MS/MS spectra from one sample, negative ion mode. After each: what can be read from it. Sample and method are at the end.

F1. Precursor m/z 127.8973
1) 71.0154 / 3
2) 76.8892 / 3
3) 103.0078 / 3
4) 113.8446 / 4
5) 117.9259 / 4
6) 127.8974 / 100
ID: Likely inorganic or metal-containing ion. Retention time: 1.2 min.

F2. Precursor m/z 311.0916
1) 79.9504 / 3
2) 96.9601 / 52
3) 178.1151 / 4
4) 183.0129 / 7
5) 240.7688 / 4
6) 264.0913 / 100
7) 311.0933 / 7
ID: Candidate ion formulas, none certain: C10H19N2O7S- 0.46. Retention time: 3.1 min.

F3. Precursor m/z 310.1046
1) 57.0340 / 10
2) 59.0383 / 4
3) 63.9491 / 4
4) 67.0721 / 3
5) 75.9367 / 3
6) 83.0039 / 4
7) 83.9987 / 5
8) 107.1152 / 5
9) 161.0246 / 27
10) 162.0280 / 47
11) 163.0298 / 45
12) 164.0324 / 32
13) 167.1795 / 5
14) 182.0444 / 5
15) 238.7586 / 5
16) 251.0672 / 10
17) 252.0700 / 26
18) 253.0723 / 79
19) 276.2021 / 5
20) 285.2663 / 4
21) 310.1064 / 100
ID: Candidate ion formulas, none certain: C13H16N3O6- 0.87. The first would be C13H17N3O6 as [M-H]-. Under C13H16N3O6-: assigned ions: 253.0723 C12H13O6-, 251.0672 C11H11N2O5-, 161.0246 C9H5O3-, 57.0340 C3H5O-. Retention time: 3.1 min.

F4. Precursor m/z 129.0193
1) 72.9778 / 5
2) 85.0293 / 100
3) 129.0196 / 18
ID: Likely formula C5H6O4 ([M-H]-, ion C5H5O4-). This scan alone may not settle the call. Retention time: 3.3 min.
Chance of each structure for C5H6O4 [M-H]-: Itaconic acid, C=C(CC(=O)O)C(=O)O 29%; Citraconic acid, CC(=CC(=O)O)C(=O)O 7%; something else 64%
Fragment ions: 85.0293 C4H5O2- (loss of CO2); 129.0196 C5H5O4- precursor

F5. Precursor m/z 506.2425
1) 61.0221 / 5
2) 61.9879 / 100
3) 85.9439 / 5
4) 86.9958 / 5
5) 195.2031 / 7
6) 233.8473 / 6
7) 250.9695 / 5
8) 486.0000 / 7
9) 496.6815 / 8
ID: Candidate ion formulas, none certain: C23H42NO7P2- 0.11. Retention time: 3.8 min.

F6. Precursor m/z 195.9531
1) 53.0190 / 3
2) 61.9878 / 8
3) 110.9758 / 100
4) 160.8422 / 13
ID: Likely inorganic or metal-containing ion. Retention time: 4.0 min.

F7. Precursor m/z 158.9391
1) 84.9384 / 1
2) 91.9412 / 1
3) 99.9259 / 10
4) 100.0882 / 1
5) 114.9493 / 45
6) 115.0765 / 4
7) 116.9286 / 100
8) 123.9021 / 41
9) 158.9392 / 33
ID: Likely inorganic or metal-containing ion. Retention time: 4.9 min.

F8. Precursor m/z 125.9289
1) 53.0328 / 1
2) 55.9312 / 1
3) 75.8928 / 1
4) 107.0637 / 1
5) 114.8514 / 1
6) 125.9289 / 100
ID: Likely inorganic or metal-containing ion. The spectrum may be mixed. Retention time: 5.0 min.

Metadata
Organism: Mus musculus
Mass spectrometer: Thermo Exactive Plus Orbitrap
Study design: Mouse bone marrow-derived macrophages were stimulated with LPS, cystine starvation, or both to study a lytic cell death driven by innate immune signaling and metabolic disruption. Polar metabolites were profiled by untargeted HILIC LC-MS in positive and negative modes.
Method: HILIC, negative mode
Genotype: wild type
Treatment: cystine starvation
Material: bone marrow-derived macrophages
Time: 9 h
Title: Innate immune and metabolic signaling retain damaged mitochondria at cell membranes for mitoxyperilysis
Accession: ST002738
